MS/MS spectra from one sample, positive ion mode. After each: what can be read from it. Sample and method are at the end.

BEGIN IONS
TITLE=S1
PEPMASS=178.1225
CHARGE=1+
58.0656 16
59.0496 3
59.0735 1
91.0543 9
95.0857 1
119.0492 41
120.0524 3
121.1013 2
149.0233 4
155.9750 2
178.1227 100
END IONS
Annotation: [M]+ of C11H16NO; best candidate, uncertain: trimethyl(phenacyl)azanium, C[N+](C)(C)CC(=O)c1ccccc1. Observed at 302 s.
Fragment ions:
- m/z 58.0656 C3H8N+ (loss of C8H8O)
- m/z 59.0496 C3H7O+ (loss of C8H9N)
- m/z 91.0543 C7H7+ (loss of C4H9NO)
- m/z 119.0492 C8H7O+ (loss of C3H9N)
- m/z 178.1227 C11H16NO+ precursor
Chance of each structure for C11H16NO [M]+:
- trimethyl(phenacyl)azanium, C[N+](C)(C)CC(=O)c1ccccc1: 62%
- not listed: 38%

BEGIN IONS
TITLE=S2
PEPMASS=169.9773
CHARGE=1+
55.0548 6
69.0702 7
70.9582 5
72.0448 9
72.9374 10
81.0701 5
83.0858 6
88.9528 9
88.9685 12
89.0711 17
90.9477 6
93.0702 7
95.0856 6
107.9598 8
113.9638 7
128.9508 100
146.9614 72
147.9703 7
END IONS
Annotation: Reads as metal adduct ion. Observed at 293 s.

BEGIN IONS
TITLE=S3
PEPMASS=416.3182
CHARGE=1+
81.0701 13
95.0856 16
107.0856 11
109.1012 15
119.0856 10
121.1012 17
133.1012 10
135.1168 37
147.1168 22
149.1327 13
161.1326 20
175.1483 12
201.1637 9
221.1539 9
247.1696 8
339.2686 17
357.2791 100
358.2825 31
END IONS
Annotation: Ion formula probably C26H42NO3+. This scan alone may not settle the call. Observed at 282 s.
Fragment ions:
- m/z 81.0701 C6H9+
- m/z 95.0856 C7H11+
- m/z 107.0856 C8H11+
- m/z 109.1012 C8H13+
- m/z 119.0856 C9H11+
- m/z 121.1012 C9H13+
- m/z 133.1012 C10H13+
- m/z 135.1168 C10H15+
- m/z 147.1168 C11H15+
- m/z 149.1327 C11H17+
- m/z 161.1326 C12H17+
- m/z 175.1483 C13H19+
- m/z 201.1637 C15H21+
- m/z 221.1539 C14H21O2+ (loss of C12H21NO)
- m/z 247.1696 C16H23O2+ (loss of C10H19NO)
- m/z 339.2686 C24H35O+ (loss of C2H7NO2)
- m/z 357.2791 C24H37O2+ (loss of C2H5NO)

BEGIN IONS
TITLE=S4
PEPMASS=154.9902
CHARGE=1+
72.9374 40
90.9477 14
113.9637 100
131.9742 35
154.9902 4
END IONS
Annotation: Reads as inorganic or metal-containing ion. Observed at 296 s.

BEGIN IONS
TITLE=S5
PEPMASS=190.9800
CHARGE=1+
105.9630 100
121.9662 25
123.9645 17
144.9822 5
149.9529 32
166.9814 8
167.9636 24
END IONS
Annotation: Reads as inorganic or metal-containing ion. Observed at 287 s.

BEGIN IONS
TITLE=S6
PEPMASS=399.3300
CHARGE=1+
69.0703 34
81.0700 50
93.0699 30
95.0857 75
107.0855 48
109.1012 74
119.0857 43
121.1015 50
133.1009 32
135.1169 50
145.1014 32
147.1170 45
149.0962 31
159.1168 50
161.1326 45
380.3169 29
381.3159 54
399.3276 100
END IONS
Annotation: Formula candidates: C24H47O2S+ 0.35. Small ions: 161.1326 C12H17+, 159.1168 C12H15+, 147.1170 C11H15+, 145.1014 C11H13+, 135.1169 C10H15+, 133.1009 C10H13+, 121.1015 C9H13+, 119.0857 C9H11+, 109.1012 C8H13+, 107.0855 C8H11+, 95.0857 C7H11+, 93.0699 C7H9+, 81.0700 C6H9+, 69.0703 C5H9+. Observed at 302 s.

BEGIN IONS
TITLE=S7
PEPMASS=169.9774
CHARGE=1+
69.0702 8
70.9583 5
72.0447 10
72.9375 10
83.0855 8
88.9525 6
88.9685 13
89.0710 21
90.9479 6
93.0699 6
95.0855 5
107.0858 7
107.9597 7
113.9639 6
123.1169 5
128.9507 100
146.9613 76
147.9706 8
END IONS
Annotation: Reads as metal adduct ion. Observed at 303 s.

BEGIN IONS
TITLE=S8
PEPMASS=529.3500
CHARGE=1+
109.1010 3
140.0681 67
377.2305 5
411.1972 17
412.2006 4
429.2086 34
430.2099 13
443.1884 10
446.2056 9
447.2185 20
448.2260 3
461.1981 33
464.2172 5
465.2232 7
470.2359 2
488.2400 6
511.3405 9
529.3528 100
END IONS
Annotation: Ion formula probably C30H50NaO6+. This scan alone may not settle the call. Much of the strong signal is not assigned to this ion. Observed at 286 s.

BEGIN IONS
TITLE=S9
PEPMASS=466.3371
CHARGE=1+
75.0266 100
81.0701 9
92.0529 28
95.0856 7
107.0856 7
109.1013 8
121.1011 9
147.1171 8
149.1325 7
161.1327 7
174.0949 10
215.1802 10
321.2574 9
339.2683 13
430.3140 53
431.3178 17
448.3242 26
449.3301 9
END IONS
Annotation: [M+H]+ of C27H47NO3S; a weak lead is CSCCNC(=O)CCC(C)C1CCC2C3CCC4CC(O)CCC4(C)C3CC(O)C12C or something close to it. Likely class: Steroids and steroid derivatives. Observed at 290 s.
Fragment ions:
- m/z 75.0266 C3H7S+
- m/z 81.0701 C6H9+
- m/z 92.0529 C3H10NS+
- m/z 95.0856 C7H11+
- m/z 107.0856 C8H11+
- m/z 109.1013 C8H13+
- m/z 121.1011 C9H13+
- m/z 147.1171 C11H15+
- m/z 149.1325 C11H17+
- m/z 161.1327 C12H17+
- m/z 174.0949 C8H16NOS+
- m/z 215.1802 C16H23+
- m/z 321.2574 C24H33+ (loss of C3H15NO3S)
- m/z 339.2683 C24H35O+ (loss of C3H13NO2S)
- m/z 430.3140 C27H44NOS+ (loss of 2 H2O)
- m/z 448.3242 C27H46NO2S+ (loss of H2O)
Chance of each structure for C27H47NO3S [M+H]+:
- CSCCNC(=O)CCC(C)C1CCC2C3CCC4CC(O)CCC4(C)C3CC(O)C12C: 43%
- CSCCNC(=O)CCC(C)C1CCC2C3C(O)CC4CC(O)CCC4(C)C3CCC12C: 19%
- not listed: 38%

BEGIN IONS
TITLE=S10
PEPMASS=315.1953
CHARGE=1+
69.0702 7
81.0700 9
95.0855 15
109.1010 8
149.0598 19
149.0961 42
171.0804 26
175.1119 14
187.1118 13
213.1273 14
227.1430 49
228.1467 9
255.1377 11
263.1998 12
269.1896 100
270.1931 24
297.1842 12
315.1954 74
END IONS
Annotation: [M+H]+ of C20H26O3; a weak lead is CC(C)c1ccc2c(c1)C(=O)CC1C(C)(C(=O)O)CCCC21C or something close to it. Observed at 295 s.
Fragment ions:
- m/z 69.0702 C5H9+
- m/z 81.0700 C6H9+
- m/z 95.0855 C7H11+
- m/z 109.1010 C8H13+
- m/z 149.0598 C9H9O2+ (loss of C11H18O)
- m/z 149.0961 C10H13O+ (loss of C10H14O2)
- m/z 171.0804 C12H11O+ (loss of C8H16O2)
- m/z 175.1119 C12H15O+ (loss of C8H12O2)
- m/z 187.1118 C13H15O+ (loss of C7H12O2)
- m/z 213.1273 C15H17O+ (loss of C5H10O2)
- m/z 227.1430 C16H19O+ (loss of C4H8O2)
- m/z 255.1377 C17H19O2+ (loss of C3H8O)
- m/z 269.1896 C19H25O+ (loss of CH2O2)
- m/z 297.1842 C20H25O2+ (loss of H2O)
- m/z 315.1954 C20H27O3+ precursor
Chance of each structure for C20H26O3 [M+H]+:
- CC(C)c1ccc2c(c1)C(=O)CC1C(C)(C(=O)O)CCCC21C: 48%
- CC(C)c1cc2c(cc1O)C1(C)CCCC3(C)C(=O)OC(C2)C31: 6%
- CC(C)c1cc2c(cc1O)C13CCCC(C)(COC1=O)C3CC2: 4%
- not listed: 42%

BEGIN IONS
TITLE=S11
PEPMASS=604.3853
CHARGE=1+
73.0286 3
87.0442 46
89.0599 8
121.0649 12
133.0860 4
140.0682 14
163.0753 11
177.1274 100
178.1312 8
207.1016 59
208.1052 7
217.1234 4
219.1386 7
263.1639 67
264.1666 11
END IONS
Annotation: Likely Cc1cc(CCC(=O)OCCOCCOCCOC(=O)CCc2cc(C)c(O)c(C(C)(C)C)c2)cc(C(C)(C)C)c1O (C34H50O8, [M+NH4]+). Likely class: Benzene and substituted derivatives. Observed at 310 s.
Fragment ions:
- m/z 87.0442 C4H7O2+
- m/z 121.0649 C8H9O+
- m/z 163.0753 C10H11O2+
- m/z 177.1274 C12H17O+ (*Cc1cc(C)c(O)c(C(C)(C)C)c1)
- m/z 207.1016 C12H15O3+
- m/z 219.1386 C14H19O2+ (*C(=O)CCc1cc(C)c(O)c(C(C)(C)C)c1)
- m/z 263.1639 C16H23O3+ (*CCOC(=O)CCc1cc(C)c(O)c(C(C)(C)C)c1)
Chance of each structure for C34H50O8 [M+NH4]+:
- Cc1cc(CCC(=O)OCCOCCOCCOC(=O)CCc2cc(C)c(O)c(C(C)(C)C)c2)cc(C(C)(C)C)c1O: 85%
- not listed: 15%

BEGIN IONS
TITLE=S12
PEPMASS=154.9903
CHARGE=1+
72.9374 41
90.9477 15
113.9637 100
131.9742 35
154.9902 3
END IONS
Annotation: Reads as inorganic or metal-containing ion. Observed at 264 s.

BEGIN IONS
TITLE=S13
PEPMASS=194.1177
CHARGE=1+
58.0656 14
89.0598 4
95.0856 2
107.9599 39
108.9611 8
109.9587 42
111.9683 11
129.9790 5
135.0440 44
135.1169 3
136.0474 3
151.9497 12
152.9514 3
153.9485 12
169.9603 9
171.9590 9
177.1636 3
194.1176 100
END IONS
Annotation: C11H16NO2+; most likely C11H15NO2 as [M+H]+. No structure assigned. Observed at 278 s.

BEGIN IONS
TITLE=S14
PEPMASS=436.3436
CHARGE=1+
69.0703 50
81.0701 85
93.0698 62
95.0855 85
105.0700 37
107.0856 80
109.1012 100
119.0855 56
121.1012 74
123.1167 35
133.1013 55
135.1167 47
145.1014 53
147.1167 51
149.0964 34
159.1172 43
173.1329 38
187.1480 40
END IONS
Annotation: Formula candidates: C26H46NO4+ 0.76. Top candidate: [M+H]+ of C26H45NO4. Assuming C26H46NO4+: assigned ions: 187.1480 C14H19+, 173.1329 C13H17+, 159.1172 C12H15+, 149.0964 C10H13O+, 147.1167 C11H15+, 145.1014 C11H13+, 135.1167 C10H15+, 133.1013 C10H13+, 123.1167 C9H15+, 121.1012 C9H13+, 119.0855 C9H11+, 109.1012 C8H13+, 107.0856 C8H11+, 105.0700 C8H9+, 95.0855 C7H11+, 93.0698 C7H9+, 81.0701 C6H9+, 69.0703 C5H9+. Observed at 300 s.

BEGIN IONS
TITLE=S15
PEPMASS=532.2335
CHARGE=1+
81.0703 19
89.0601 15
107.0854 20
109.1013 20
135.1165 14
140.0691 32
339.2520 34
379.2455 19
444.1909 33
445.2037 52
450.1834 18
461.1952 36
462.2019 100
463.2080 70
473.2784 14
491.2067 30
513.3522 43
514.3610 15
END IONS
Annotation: Small ions: 135.1165 C10H15+, 109.1013 C8H13+, 107.0854 C8H11+, 89.0601 C4H9O2+, 81.0703 C6H9+. Observed at 287 s.

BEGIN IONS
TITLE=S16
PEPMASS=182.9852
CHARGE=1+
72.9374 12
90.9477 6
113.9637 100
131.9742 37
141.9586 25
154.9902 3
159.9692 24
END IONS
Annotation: Reads as inorganic or metal-containing ion. Observed at 303 s.

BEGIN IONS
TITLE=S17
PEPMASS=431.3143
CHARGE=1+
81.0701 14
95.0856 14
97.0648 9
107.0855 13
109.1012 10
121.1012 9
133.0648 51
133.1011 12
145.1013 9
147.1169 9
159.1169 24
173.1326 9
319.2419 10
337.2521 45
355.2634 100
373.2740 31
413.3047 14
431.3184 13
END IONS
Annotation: [M+H-2H2O]+ of C27H46O6; a weak lead is CC(CCC(=O)OCCCO)C1CCC2C3C(O)C(O)C4CC(O)CCC4(C)C3CCC12C or something close to it. Likely class: Steroids and steroid derivatives. Observed at 276 s.
Fragment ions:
- m/z 81.0701 C6H9+
- m/z 95.0856 C7H11+
- m/z 97.0648 C6H9O+
- m/z 107.0855 C8H11+
- m/z 109.1012 C8H13+
- m/z 121.1012 C9H13+
- m/z 133.0648 C9H9O+
- m/z 133.1011 C10H13+
- m/z 145.1013 C11H13+
- m/z 147.1169 C11H15+
- m/z 159.1169 C12H15+
- m/z 173.1326 C13H17+
- m/z 319.2419 C24H31+ (loss of C3H12O4)
- m/z 337.2521 C24H33O+ (loss of C3H10O3)
- m/z 355.2634 C24H35O2+ (loss of C3H8O2)
- m/z 373.2740 C24H37O3+ (loss of C3H6O)
- m/z 413.3047 C27H41O3+ (loss of H2O)
- m/z 431.3184 C27H43O4+ precursor
Chance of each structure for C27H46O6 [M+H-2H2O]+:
- CC(CCC(=O)OCCCO)C1CCC2C3C(O)C(O)C4CC(O)CCC4(C)C3CCC12C: 13%
- not listed: 87%

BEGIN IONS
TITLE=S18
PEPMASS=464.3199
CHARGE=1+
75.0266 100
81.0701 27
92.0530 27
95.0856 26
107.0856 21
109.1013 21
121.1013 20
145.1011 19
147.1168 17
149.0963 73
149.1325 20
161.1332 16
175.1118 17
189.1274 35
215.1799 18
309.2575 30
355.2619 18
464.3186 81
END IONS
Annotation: C27H46NO3S+; most likely C27H45NO3S as [M+H]+. No structure assigned. Observed at 294 s.
Fragment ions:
- m/z 75.0266 C3H7S+
- m/z 81.0701 C6H9+
- m/z 92.0530 C3H10NS+
- m/z 95.0856 C7H11+
- m/z 107.0856 C8H11+
- m/z 109.1013 C8H13+
- m/z 121.1013 C9H13+
- m/z 145.1011 C11H13+
- m/z 147.1168 C11H15+
- m/z 149.0963 C10H13O+
- m/z 149.1325 C11H17+
- m/z 161.1332 C12H17+
- m/z 175.1118 C12H15O+
- m/z 189.1274 C13H17O+
- m/z 215.1799 C16H23+
- m/z 309.2575 C23H33+ (loss of C4H13NO3S)
- m/z 355.2619 C24H35O2+ (loss of C3H11NOS)
- m/z 464.3186 C27H46NO3S+ precursor
Chance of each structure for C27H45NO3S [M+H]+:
- CSCCNC(=O)CCC(C)C1CCC2C3CCC4CC(O)CCC4(C)C3CC(=O)C12C (in silico): 22%
- not listed: 78%

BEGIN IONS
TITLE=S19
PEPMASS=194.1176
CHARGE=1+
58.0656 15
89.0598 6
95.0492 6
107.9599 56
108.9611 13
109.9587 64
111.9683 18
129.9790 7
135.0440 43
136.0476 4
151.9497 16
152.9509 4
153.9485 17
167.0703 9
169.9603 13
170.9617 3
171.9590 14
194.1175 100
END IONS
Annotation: C11H16NO2+; most likely C11H15NO2 as [M+H]+. No structure assigned. Much of the strong signal is not assigned to this ion. Observed at 300 s.

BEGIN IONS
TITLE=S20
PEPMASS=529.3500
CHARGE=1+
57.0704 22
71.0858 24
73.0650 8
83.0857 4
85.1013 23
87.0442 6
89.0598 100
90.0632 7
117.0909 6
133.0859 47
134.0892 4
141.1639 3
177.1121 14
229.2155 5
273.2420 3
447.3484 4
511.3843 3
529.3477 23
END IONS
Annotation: Ion formula probably C30H50NaO6+. Observed at 310 s.
Fragment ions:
- m/z 57.0704 C4H9+
- m/z 71.0858 C5H11+
- m/z 73.0650 C4H9O+
- m/z 85.1013 C6H13+
- m/z 87.0442 C4H7O2+
- m/z 117.0909 C6H13O2+
- m/z 229.2155 C14H29O2+
- m/z 447.3484 C28H47O4+ (loss of C2H3NaO2)
- m/z 529.3477 C30H50NaO6+ precursor

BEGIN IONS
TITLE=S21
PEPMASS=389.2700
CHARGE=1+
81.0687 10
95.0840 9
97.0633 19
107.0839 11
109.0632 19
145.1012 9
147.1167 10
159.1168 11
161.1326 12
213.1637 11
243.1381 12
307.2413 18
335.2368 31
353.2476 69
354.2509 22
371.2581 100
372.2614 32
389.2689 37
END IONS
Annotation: The ion is C24H37O4+. Likely class: Steroids and steroid derivatives. This scan alone may not settle the call. Observed at 275 s.
Fragment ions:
- m/z 145.1012 C11H13+
- m/z 147.1167 C11H15+
- m/z 159.1168 C12H15+
- m/z 161.1326 C12H17+
- m/z 213.1637 C16H21+ (loss of C8H16O4)
- m/z 243.1381 C16H19O2+ (loss of C8H18O2)
- m/z 307.2413 C23H31+ (loss of CH6O4)
- m/z 335.2368 C24H31O+ (loss of 3 H2O)
- m/z 353.2476 C24H33O2+ (loss of 2 H2O)
- m/z 371.2581 C24H35O3+ (loss of H2O)
- m/z 389.2689 C24H37O4+ precursor
Chance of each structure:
- 9(11),(5beta)-Cholenic acid-3alpha-ol-12-one, CC(CCC(=O)O)C1CCC2C3CCC4CC(O)CCC4(C)C3=CC(=O)C12C as [M+H]+: 25%
- 3-alpha-7-beta-12-keto, CC(CCC(=O)O)C1CCC2C3C(O)CC4CC(O)CCC4(C)C3CC(=O)C12C as [M+H-H2O]+: 10%
- 7,12-Dioxo-5beta-cholan-24-oic acid, CC(CCC(=O)O)C1CCC2C3C(=O)CC4CCCCC4(C)C3CC(=O)C12C as [M+H]+: 6%
- not listed: 59%

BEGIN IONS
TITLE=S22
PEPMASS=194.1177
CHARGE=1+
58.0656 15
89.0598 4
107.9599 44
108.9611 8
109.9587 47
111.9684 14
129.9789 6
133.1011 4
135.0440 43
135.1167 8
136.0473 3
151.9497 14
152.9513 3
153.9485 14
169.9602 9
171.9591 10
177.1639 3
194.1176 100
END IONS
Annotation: C11H16NO2+; most likely C11H15NO2 as [M+H]+. No structure assigned. Observed at 264 s.

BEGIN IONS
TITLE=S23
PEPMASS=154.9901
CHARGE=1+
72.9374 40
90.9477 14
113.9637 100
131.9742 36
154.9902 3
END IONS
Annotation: Reads as inorganic or metal-containing ion. Observed at 285 s.

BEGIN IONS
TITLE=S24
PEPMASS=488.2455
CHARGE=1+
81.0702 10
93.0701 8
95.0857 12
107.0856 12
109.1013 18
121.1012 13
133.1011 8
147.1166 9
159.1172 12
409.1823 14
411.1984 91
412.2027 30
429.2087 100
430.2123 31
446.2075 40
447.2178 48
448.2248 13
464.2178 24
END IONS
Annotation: Formula candidates: C30H34NO5+ 0.41. Small ions: 159.1172 C12H15+, 147.1166 C11H15+, 133.1011 C10H13+, 121.1012 C9H13+, 109.1013 C8H13+, 107.0856 C8H11+, 95.0857 C7H11+, 93.0701 C7H9+, 81.0702 C6H9+. Observed at 282 s.

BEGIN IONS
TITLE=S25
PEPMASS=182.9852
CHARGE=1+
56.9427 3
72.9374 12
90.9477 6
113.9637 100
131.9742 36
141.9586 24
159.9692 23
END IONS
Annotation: Reads as inorganic or metal-containing ion. Observed at 281 s.

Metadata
Source: Rattus norvegicus
MS platform: Q Exactive
Material: feces
Project: ONR RatStudy
Keywords: Sleep Deprivation
